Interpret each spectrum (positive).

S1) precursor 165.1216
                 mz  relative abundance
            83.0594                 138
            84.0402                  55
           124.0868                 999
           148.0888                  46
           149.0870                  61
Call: C9H14N3+; most likely C9H13N3 as [M+H]+. No structure assigned. What was isolated is the M+1 isotope of that ion. Eluted at 609 s.

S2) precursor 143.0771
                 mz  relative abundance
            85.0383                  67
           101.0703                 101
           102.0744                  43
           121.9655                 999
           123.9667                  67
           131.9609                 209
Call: Fragments with one fitting formula: 85.0383 C3H5N2O+. Eluted at 610 s.

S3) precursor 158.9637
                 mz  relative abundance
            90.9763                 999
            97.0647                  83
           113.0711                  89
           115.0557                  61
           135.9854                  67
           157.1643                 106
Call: Likely inorganic or metal-containing ion. A better scan would help confirm this. Eluted at 612 s.

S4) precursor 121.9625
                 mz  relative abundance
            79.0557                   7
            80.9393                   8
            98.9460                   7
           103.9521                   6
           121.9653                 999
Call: Likely inorganic or metal-containing ion. Eluted at 614 s.

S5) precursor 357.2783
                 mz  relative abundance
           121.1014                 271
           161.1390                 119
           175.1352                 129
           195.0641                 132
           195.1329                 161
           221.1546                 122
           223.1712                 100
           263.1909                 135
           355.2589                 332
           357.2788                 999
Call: Ion formula C24H37O2+; adduct and structure open. A better scan would help confirm this. Eluted at 614 s.

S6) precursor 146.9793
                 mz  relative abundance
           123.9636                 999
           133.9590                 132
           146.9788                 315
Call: Likely inorganic or metal-containing ion. Eluted at 615 s.

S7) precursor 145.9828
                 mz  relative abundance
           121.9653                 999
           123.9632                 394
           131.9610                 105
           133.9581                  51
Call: Likely inorganic or metal-containing ion. Eluted at 619 s.

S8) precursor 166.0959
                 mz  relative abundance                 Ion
            83.0599                  30 C4H7N2+ (C4H5NO lost)
            83.0863                  29
            84.0434                  65 C4H6NO+ (C4H6N2 lost)
            84.0645                  24
           109.0011                  28
           124.0858                 470 C6H10N3+ (C2H2O lost)
           125.0810                 122
           149.0718                  32
           166.0964                 999 C8H12N3O+ (precursor)
Call: C8H12N3O+; most likely C8H11N3O as [M+H]+. No structure assigned. Eluted at 621 s.
Candidates for C8H11N3O [M+H]+, with the chance of each: 8% CC(=O)Nc1ccc(C)c(N)n1 (in silico); 4% CC(=O)Nc1cc(C)cc(N)n1 (in silico); 3% CC(=O)Nc1nc(N)ccc1C (in silico); 85% other

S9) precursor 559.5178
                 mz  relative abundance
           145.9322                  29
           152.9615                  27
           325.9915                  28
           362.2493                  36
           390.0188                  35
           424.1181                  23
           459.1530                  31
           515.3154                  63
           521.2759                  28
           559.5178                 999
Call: Best ion formula, uncertain: C34H68N2NaO2+. Another ion of the same compound would help confirm this. Eluted at 623 s.

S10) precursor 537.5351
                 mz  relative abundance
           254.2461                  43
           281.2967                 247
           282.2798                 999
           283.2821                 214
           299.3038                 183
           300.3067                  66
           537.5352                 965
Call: Ion formula C34H69N2O2+; adduct and structure open. A better scan would help confirm this. Eluted at 626 s.

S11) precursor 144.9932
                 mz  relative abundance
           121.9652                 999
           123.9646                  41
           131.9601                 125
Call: Likely inorganic or metal-containing ion. Eluted at 629 s.

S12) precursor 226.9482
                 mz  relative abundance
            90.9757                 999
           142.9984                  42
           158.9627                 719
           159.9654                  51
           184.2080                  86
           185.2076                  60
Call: Likely inorganic or metal-containing ion. A better scan would help confirm this. Eluted at 630 s.

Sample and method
Species: Homo sapiens
Mass spectrometer: maXis impact HD
Preparation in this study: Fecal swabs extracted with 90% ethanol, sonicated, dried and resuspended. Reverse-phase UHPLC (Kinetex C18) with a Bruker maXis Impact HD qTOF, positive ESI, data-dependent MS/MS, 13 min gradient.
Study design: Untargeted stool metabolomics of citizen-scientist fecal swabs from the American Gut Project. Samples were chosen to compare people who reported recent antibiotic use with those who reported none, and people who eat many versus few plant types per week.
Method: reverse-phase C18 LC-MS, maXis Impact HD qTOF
Extract: 90% ethanol-water
Material: stool (fecal swab)
Data set: American Gut Phase 1 - Metabolomics
Repository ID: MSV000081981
